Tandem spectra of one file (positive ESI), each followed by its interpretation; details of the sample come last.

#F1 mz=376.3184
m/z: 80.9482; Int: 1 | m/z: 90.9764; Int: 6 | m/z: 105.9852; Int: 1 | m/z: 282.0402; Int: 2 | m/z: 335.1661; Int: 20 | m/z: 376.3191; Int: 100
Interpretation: Ion formula C22H43NNaO2+; adduct and structure open. Another ion of the same compound would help confirm this. RT = 538 s

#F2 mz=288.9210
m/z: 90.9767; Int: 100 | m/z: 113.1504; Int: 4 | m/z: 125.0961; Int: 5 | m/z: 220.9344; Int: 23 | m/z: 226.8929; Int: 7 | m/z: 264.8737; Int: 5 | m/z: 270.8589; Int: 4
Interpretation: Reads as inorganic or metal-containing ion. RT = 538 s

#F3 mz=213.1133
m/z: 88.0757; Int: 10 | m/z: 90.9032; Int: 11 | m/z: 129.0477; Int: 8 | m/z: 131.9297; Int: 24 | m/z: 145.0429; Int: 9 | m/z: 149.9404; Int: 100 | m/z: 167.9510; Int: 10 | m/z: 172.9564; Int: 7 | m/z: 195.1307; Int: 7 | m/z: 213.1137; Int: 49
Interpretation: Reads as inorganic or metal-containing ion. RT = 539 s

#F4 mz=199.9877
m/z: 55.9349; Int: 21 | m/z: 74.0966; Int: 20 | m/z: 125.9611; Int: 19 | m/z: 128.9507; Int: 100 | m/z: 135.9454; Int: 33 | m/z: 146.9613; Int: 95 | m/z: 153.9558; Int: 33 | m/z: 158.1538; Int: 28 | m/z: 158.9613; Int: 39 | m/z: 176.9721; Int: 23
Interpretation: Reads as inorganic or metal-containing ion. RT = 539 s

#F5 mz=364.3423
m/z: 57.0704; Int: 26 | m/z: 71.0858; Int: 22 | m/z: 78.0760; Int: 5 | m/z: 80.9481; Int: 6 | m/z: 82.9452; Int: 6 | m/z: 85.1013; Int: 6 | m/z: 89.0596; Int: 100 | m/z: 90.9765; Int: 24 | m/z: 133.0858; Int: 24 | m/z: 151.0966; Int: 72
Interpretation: Likely formula C20H42O4 ([M+NH4]+, ion C20H46NO4+). RT = 539 s.
Annotated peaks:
- 57.0704 = C4H9+
- 71.0858 = C5H11+
- 85.1013 = C6H13+
- 151.0966 = C6H15O4+
Chance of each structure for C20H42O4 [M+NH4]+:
- 2-[2-(2-tetradecoxyethoxy)ethoxy]ethanol, CCCCCCCCCCCCCCOCCOCCOCCO 0.51
- 2-[2-(2-tetradecan-2-yloxyethoxy)ethoxy]ethanol, CCCCCCCCCCCCC(C)OCCOCCOCCO 0.05
- none of these 0.44

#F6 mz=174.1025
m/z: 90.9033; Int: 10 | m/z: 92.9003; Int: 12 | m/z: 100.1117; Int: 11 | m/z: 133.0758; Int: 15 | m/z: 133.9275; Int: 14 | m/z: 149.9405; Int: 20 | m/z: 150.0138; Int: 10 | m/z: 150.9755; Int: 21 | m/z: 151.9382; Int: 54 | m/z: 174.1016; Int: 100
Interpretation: Best ion formula, uncertain: C10H12N3+. Another ion of the same compound would help confirm this. RT = 540 s

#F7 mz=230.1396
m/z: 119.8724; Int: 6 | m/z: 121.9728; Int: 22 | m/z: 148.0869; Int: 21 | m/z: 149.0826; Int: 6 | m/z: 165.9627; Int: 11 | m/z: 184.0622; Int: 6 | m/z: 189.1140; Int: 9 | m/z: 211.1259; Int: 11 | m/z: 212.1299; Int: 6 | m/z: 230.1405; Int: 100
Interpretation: Best ion formula, uncertain: C12H16N5+. A better scan would help confirm this. RT = 541 s

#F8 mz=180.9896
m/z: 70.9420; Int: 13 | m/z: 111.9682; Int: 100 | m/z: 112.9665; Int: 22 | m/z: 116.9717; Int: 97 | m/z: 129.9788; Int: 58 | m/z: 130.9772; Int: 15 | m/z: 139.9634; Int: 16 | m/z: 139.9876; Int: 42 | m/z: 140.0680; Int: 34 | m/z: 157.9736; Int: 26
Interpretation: Reads as inorganic or metal-containing ion. RT = 542 s

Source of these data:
Organism or sample type: Homo sapiens
Acquired on: Q Exactive
Dose: dilution factor 5
Extract: 80% ethanol
Method: Kinetex 1.7 um C18
Material: serum (NIST SRM 1950)
Dataset: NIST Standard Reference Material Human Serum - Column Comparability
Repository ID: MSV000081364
